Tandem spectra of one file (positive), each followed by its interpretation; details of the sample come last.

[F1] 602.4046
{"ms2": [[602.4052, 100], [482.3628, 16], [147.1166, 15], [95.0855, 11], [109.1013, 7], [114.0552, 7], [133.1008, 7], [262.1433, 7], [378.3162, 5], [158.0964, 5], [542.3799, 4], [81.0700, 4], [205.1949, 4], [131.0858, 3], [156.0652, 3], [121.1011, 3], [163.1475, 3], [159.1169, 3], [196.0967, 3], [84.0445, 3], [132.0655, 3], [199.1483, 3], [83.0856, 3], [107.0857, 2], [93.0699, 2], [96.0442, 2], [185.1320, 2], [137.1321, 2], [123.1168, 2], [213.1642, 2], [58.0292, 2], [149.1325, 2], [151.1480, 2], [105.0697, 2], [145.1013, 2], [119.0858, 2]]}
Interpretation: Fragment formulas: 482.3628 C31H48NO3+, 147.1166 C11H15+. C35H56NO7+; most likely C35H55NO7 as [M+H]+. No structure assigned. Estimated probability 0.88. Elutes at 7.5 min.

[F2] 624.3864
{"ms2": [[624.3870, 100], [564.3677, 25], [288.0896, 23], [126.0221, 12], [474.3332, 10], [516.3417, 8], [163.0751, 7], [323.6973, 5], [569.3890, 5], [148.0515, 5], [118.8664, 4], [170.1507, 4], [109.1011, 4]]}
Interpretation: C35H55NNaO7+; most likely C35H55NO7 as [M+Na]+. No structure assigned. This ion alone may not settle the call. Estimated probability 0.83. Elutes at 7.5 min.

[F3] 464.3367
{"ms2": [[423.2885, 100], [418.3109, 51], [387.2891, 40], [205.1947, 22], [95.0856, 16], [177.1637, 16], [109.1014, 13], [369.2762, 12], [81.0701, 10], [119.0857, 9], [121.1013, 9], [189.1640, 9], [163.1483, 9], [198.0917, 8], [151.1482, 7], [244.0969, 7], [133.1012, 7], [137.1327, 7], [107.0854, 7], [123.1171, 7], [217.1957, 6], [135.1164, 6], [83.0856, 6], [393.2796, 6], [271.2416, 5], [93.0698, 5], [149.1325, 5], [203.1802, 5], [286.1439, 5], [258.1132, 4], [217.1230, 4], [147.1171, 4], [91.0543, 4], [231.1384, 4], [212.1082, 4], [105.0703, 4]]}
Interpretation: Peaks explained: 387.2891 C25H39O3+, 205.1947 C15H25+. C27H46NO5+; most likely C27H42O5 as [M+NH4]+. No structure assigned. Elutes at 7.5 min.

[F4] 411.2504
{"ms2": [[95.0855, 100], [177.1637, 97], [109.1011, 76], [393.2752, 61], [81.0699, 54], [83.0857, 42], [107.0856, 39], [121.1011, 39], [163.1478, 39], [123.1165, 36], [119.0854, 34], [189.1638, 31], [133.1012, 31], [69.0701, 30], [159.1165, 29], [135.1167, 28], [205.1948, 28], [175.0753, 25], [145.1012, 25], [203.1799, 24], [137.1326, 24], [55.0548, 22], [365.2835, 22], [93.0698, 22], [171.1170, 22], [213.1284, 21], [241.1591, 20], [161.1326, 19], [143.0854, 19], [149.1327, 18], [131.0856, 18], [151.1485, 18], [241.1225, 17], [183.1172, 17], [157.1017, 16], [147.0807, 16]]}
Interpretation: Fragment formulas: 177.1637 C13H21+, 109.1011 C8H13+, 95.0855 C7H11+, 81.0699 C6H9+. Tentative composition C24H36NaO4+. Estimated probability 0.74. Elutes at 7.6 min.

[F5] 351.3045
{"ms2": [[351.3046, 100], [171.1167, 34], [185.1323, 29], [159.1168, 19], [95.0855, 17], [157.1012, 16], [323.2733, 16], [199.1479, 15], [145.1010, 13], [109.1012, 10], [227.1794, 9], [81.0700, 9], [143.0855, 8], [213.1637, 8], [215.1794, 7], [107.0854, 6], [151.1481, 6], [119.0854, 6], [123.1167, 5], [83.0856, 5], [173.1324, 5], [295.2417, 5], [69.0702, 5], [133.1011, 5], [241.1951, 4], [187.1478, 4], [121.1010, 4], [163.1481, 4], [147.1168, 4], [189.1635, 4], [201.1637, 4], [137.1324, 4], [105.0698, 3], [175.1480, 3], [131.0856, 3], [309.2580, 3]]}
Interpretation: Neutral losses: C2H4 to 323.2733, C4H8 to 295.2417. Assigned ions: 185.1323 C14H17+, 171.1167 C13H15+. Tentative composition C26H39+. Estimated probability 0.83. Elutes at 7.6 min.

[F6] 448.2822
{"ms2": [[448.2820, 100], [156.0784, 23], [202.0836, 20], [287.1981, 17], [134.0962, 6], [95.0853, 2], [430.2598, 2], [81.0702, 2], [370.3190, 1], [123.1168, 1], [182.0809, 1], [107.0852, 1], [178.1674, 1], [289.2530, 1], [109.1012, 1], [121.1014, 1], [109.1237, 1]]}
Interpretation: Peaks explained: 287.1981 C17H28NaO2+, 202.0836 C10H13NNaO2+, 156.0784 C9H11NNa+, 134.0962 C9H12N+. C27H39NNaO3+; most likely C27H39NO3 as [M+Na]+. No structure assigned. Estimated probability 0.73. Elutes at 7.7 min.
Candidates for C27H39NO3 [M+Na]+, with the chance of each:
  0.26 Spongidepsin, C#CCCCC1CC(C)CCC(C)CC(C)C(=O)N(C)C(Cc2ccccc2)C(=O)O1
  0.74 something else

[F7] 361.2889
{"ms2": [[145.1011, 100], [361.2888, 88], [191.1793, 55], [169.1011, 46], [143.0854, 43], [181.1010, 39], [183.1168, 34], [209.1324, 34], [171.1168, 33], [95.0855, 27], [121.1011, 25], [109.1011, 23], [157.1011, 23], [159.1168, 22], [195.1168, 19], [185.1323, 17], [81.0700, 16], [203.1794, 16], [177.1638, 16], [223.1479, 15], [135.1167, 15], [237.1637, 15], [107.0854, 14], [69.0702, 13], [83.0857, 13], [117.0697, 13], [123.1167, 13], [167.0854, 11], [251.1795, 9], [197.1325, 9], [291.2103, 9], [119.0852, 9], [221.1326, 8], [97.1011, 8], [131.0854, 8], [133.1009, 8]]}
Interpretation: Tentative composition C27H37+. This scan alone may not settle the call. Estimated probability 0.75. Elutes at 7.7 min.

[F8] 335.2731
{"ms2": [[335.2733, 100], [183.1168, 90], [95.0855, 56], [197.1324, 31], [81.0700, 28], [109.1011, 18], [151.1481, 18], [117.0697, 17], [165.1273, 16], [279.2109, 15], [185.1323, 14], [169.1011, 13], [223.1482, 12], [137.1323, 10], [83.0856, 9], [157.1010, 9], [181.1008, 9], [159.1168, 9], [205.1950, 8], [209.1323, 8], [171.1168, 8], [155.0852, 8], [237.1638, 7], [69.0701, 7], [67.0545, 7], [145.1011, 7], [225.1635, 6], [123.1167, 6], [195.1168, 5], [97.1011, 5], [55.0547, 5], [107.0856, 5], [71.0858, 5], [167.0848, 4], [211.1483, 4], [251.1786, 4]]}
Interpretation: Neutral losses: C4H8 to 279.2109. Fragment formulas: 197.1324 C15H17+, 183.1168 C14H15+, 151.1481 C11H19+, 109.1011 C8H13+, 95.0855 C7H11+, 81.0700 C6H9+. Tentative composition C25H35+. Estimated probability 0.56. Elutes at 7.8 min.

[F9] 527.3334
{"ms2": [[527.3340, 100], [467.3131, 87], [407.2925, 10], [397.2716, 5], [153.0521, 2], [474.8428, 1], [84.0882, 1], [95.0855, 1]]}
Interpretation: Neutral losses: C2H4O2 to 467.3131. Fragments: 467.3131 C28H44NaO4+, 407.2925 C26H40NaO2+, 397.2716 C24H38NaO3+. Tentatively CCOC(=O)CCC(C)C1CCC2C3CC(OC(C)=O)C4CC(OC(C)=O)CCC4(C)C3CCC12C or a related isomer (C30H48O6, [M+Na]+). Estimated probability 0.57. Elutes at 7.8 min.
Candidates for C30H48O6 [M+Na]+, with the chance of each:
  0.15 CC(=O)OCCCC(C)C1CCC2C3CC(OC(C)=O)C4CC(OC(C)=O)CCC4(C)C3CCC12C
  0.12 CCOC(=O)CCC(C)C1CCC2C3CC(OC(C)=O)C4CC(OC(C)=O)CCC4(C)C3CCC12C
  0.04 CCOC(=O)CCC(C)C1CCC2C3C(OC(C)=O)CC4CC(OC(C)=O)CCC4(C)C3CCC12C
  0.69 something else

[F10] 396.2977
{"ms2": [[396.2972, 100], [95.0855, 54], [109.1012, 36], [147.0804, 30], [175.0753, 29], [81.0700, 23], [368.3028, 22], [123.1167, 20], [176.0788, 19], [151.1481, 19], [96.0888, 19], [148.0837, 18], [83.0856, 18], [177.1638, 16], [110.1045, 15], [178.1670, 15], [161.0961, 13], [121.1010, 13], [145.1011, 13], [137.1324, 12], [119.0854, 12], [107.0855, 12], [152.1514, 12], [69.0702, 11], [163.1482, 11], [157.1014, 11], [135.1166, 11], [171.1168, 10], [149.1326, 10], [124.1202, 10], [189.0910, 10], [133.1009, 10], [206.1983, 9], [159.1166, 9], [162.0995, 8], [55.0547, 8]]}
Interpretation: Neutral losses: CO to 368.3028. Tentative composition C27H39O2+. What was isolated is the M+1 isotope of that ion. Estimated probability 0.83. Elutes at 7.8 min.

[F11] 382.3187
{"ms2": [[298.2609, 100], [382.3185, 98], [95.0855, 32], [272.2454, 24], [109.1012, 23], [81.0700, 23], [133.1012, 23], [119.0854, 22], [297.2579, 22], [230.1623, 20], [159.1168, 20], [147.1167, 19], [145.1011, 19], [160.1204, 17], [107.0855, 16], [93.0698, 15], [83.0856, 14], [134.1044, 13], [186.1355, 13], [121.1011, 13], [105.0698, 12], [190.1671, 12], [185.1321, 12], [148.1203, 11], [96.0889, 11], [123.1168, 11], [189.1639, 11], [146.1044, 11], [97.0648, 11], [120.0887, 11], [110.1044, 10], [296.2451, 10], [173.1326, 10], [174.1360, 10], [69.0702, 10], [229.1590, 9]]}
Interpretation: Tentative composition C27H41O+. What was isolated is the M+1 isotope of that ion. Estimated probability 0.86. Elutes at 7.9 min.

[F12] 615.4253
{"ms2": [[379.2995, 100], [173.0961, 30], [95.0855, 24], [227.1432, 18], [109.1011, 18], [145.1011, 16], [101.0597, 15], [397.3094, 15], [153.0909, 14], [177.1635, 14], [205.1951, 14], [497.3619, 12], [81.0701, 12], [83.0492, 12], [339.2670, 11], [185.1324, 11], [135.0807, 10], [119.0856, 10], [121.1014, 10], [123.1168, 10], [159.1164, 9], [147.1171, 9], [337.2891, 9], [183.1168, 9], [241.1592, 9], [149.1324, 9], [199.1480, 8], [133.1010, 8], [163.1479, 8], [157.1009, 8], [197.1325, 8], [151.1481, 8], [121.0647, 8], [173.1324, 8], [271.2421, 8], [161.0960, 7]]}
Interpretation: Fragments: 379.2995 C27H39O+, 173.0961 C12H13O+. C37H59O7+; most likely C37H58O7 as [M+H]+. No structure assigned. Class: Prenol lipids. Estimated probability 0.81. Elutes at 8.0 min.

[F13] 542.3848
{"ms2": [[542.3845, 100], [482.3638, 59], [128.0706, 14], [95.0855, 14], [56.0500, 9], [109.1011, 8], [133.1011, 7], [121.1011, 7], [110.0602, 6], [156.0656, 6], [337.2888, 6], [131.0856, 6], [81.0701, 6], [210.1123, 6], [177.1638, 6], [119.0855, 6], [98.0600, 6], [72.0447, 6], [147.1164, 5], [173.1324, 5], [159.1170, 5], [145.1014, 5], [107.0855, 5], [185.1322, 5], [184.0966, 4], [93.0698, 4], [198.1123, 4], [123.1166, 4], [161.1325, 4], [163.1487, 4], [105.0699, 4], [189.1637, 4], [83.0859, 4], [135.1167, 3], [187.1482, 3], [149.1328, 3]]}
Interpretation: Neutral losses: C2H4O2 to 482.3638. Low-mass fragments fit 128.0706 C6H10NO2+, 109.1011 C8H13+, 95.0855 C7H11+. Tentative formulas, best first: C33H52NO5+ (95% of fragment height). Elutes at 8.0 min.

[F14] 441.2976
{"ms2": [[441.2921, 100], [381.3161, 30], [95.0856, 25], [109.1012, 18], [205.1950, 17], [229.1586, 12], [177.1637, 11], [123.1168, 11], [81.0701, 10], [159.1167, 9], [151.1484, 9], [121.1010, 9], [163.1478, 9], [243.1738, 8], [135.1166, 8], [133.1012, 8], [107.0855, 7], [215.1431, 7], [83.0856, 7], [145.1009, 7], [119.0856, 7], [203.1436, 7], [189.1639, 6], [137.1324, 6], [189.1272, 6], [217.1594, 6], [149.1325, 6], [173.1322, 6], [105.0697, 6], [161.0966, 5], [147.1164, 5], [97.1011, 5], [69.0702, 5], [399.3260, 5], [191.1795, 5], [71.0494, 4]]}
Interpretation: Low-mass fragments fit 109.1012 C8H13+, 95.0856 C7H11+, 81.0701 C6H9+. Elutes at 8.1 min.

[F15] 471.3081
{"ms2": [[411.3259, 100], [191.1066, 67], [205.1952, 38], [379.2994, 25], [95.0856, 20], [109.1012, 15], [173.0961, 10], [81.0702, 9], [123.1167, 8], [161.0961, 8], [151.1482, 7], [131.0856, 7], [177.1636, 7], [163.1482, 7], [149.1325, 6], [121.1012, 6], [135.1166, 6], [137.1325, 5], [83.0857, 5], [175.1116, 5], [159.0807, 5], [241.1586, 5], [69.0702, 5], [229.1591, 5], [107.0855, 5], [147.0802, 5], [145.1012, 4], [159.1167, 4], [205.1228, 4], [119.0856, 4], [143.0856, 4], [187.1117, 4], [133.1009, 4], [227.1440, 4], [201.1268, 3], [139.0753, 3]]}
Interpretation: Tentative composition C27H44NaO5+. This ion alone may not settle the call. Estimated probability 0.67. Elutes at 8.1 min.

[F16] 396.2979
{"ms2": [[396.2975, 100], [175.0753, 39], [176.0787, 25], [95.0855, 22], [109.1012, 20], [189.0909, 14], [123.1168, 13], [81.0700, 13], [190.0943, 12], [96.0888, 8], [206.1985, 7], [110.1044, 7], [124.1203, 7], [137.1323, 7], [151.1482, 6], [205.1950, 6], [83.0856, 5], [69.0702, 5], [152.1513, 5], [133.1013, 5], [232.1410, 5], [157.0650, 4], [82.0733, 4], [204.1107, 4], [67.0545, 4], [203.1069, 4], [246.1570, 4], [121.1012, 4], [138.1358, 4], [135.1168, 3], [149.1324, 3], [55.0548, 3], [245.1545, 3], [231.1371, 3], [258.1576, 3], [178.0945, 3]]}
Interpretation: Low-mass fragments fit 109.1012 C8H13+, 95.0855 C7H11+, 81.0700 C6H9+. Elutes at 8.2 min.

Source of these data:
Source given for the study: environmental samples
Acquired on: Q Exactive
This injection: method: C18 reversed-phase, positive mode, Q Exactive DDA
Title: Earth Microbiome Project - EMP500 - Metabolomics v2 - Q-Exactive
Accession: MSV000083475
